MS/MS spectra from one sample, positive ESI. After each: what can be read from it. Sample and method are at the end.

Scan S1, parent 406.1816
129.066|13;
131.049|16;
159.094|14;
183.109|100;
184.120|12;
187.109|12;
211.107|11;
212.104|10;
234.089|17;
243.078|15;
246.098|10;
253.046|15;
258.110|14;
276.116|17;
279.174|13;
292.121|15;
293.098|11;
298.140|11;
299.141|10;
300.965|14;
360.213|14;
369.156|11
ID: Best ion formula, uncertain: C21H28NO7+. A better scan would help confirm this. Some main peaks are unassigned, so the spectrum may be mixed. It comes off at 108 s.

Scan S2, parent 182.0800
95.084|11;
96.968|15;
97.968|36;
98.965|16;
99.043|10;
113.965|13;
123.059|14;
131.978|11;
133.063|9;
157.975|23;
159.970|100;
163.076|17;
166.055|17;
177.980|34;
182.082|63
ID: Likely inorganic or metal-containing ion. A better scan would help confirm this. It comes off at 111 s.

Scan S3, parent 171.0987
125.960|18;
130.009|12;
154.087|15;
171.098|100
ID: Best ion formula, uncertain: C7H16NaO3+. A better scan would help confirm this. It comes off at 113 s.

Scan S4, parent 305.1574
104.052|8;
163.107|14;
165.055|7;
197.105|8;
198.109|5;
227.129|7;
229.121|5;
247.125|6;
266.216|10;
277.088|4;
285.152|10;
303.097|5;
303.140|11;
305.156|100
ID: Best ion formula, uncertain: C12H26NaO7+. Another ion of the same compound would help confirm this. It comes off at 118 s.

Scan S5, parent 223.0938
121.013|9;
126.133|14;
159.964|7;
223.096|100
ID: The ion is C10H16NaO4+. A better scan would help confirm this. It comes off at 120 s.

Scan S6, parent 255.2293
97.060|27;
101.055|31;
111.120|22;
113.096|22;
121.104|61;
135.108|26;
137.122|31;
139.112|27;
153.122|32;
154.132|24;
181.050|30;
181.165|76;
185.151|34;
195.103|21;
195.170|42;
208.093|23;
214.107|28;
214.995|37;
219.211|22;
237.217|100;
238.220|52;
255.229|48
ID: The ion is C16H31O2+. A better scan would help confirm this. Some main peaks are unassigned, so the spectrum may be mixed. It comes off at 121 s.

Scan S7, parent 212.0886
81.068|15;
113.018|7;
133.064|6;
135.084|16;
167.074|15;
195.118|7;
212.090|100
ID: Best ion formula, uncertain: C8H15NNaO4+. A better scan would help confirm this. It comes off at 124 s.

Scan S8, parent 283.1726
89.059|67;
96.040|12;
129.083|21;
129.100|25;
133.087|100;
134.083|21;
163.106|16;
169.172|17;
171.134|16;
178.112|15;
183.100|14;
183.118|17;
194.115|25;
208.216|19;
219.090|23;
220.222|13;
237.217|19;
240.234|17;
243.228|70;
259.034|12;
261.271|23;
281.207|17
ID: Small ions: 163.106 C6H15N2O3+, 89.059 C4H9O2+. Possible markers: 89.059 (polyethylene glycol unit). Formula: undetermined. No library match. It comes off at 124 s.

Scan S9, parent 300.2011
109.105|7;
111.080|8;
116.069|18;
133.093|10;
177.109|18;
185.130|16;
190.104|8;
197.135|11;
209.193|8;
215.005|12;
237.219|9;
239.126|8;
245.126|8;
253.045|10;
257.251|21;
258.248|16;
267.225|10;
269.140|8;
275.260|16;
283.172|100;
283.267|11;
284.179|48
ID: Best ion formula, uncertain: C12H30NO7+. Another ion of the same compound would help confirm this. Some main peaks are unassigned, so the spectrum may be mixed. It comes off at 124 s.

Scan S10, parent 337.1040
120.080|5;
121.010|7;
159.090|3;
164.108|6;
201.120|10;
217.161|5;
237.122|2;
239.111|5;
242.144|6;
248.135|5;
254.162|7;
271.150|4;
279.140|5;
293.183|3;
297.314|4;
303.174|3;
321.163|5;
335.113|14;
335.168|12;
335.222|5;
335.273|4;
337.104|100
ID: Small ions: 164.108 C10H14NO+, 120.080 C8H10N+. Possible markers: 120.080 (phenylalanine immonium). Formula: undetermined. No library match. It comes off at 125 s.

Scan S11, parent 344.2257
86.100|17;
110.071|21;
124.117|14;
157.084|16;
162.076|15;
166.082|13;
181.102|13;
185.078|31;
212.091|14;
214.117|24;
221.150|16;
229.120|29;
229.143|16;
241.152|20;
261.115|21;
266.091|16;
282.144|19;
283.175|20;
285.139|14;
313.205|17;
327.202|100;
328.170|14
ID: Best ion formula, uncertain: C14H34NO8+. A better scan would help confirm this. Some main peaks are unassigned, so the spectrum may be mixed. It comes off at 127 s.

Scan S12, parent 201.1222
94.066|17 (C6H8N+);
95.089|33;
96.085|16;
97.102|45 (C7H13+);
123.079|25 (C8H11O+ (loss of CH6N2O2));
140.108|38 (C8H14NO+ (loss of CH3NO2));
140.142|5;
158.116|100 (C8H16NO2+ (loss of HNCO));
159.024|5;
159.114|14 (C7H15N2O2+ (loss of C2H2O));
160.966|10;
183.110|37;
184.076|19;
185.079|9
ID: Likely formula C9H16N2O3 ([M+H]+, ion C9H17N2O3+). It comes off at 128 s.
Structure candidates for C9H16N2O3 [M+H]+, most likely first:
- 5-(5-methyl-2-oxoimidazolidin-4-yl)pentanoic acid, CC1NC(=O)NC1CCCCC(=O)O, p=12%
- none of these, p=88%

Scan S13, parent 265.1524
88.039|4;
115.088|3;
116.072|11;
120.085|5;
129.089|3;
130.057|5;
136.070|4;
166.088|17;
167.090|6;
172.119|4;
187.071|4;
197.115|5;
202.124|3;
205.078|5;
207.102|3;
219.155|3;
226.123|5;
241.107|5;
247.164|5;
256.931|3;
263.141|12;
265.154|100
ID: Best ion formula, uncertain: C14H21N2O3+. A better scan would help confirm this. It comes off at 129 s.

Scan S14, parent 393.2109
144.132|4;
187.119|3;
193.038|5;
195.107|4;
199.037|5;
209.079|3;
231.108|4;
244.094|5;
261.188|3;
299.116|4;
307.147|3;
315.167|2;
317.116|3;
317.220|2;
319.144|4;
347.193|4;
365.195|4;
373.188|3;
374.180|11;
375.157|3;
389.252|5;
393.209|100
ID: Best ion formula, uncertain: C16H34NaO9+. Another ion of the same compound would help confirm this. It comes off at 131 s.

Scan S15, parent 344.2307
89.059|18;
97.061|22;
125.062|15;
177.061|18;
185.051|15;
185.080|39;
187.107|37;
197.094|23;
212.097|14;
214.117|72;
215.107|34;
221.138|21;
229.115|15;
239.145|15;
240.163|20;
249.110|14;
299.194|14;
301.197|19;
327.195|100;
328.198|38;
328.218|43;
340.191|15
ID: Small ions: 89.059 C4H9O2+. Possible markers: 89.059 (polyethylene glycol unit). Formula: undetermined. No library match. It comes off at 131 s.

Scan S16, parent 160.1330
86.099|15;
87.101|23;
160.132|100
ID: Best ion formula, uncertain: C8H18NO2+. A better scan would help confirm this. It comes off at 132 s.

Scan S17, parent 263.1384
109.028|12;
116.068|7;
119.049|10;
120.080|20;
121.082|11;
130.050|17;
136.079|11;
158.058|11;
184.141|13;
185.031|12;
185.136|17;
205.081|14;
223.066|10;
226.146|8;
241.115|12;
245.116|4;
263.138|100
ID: Best ion formula, uncertain: C14H19N2O3+. It comes off at 133 s.

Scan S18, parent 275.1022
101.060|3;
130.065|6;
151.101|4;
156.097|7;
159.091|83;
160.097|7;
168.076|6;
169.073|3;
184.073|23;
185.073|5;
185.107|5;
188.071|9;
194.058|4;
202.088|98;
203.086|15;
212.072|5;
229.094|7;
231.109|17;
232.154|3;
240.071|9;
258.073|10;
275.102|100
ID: The ion is C14H15N2O4+. A better scan would help confirm this. It comes off at 134 s.

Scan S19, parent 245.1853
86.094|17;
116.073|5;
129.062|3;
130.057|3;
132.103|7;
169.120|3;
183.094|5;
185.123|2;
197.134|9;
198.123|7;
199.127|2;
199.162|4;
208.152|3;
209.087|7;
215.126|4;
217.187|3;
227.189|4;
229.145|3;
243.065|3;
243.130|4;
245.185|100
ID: The ion is C12H25N2O3+. A better scan would help confirm this. It comes off at 135 s.

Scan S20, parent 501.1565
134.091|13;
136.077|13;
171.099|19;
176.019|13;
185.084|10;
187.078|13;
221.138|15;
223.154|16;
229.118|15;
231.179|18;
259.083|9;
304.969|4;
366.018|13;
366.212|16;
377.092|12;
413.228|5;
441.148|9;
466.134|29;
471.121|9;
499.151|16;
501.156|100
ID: Best ion formula, uncertain: C20H30NaO13+. A better scan would help confirm this. It comes off at 137 s.

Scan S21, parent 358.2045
87.043|5 (C4H7O2+);
103.040|12 (C4H7O3+);
117.103|14 (C5H13N2O+);
132.056|6 (C7H6N3+);
161.061|6;
163.076|9 (C10H11O2+);
175.093|6;
177.119|12;
189.134|6 (C7H17N4O2+);
191.081|7 (C10H11N2O2+);
221.143|5;
231.179|9;
233.174|5;
254.116|6;
302.154|6;
313.182|9;
323.174|9;
327.207|6;
340.260|5;
341.180|100 (C15H25N4O5+ (loss of NH3));
342.179|14 (C14H24N5O5+ (loss of CH4));
358.208|18 (C15H28N5O5+ precursor)
ID: Likely formula C15H27N5O5 ([M+H]+, ion C15H28N5O5+). A better scan would help confirm this. It comes off at 138 s.
Structure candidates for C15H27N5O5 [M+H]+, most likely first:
- CC(C)=CCN(CC1CCOC1)C(=N[N+](=O)[O-])N(C)CC(N)C(=O)O, p=10%
- none of these, p=90%

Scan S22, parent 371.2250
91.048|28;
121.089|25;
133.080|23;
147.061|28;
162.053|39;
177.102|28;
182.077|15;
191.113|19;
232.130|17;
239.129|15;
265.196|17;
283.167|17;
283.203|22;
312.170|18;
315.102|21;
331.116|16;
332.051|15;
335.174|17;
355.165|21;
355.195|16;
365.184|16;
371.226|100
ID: The ion is C16H35O9+. A better scan would help confirm this. Some main peaks are unassigned, so the spectrum may be mixed. It comes off at 141 s.

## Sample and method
Sample origin: Homo sapiens
Mass spectrometer: maXis
Study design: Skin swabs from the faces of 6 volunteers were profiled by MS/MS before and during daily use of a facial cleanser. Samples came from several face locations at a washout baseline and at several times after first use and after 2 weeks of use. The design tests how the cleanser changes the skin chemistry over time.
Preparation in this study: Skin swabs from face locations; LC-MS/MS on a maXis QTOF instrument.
Treatment: Colgate facial cleanser
Time: day 14, 88 hours after use
Material: facial skin swab
Dataset: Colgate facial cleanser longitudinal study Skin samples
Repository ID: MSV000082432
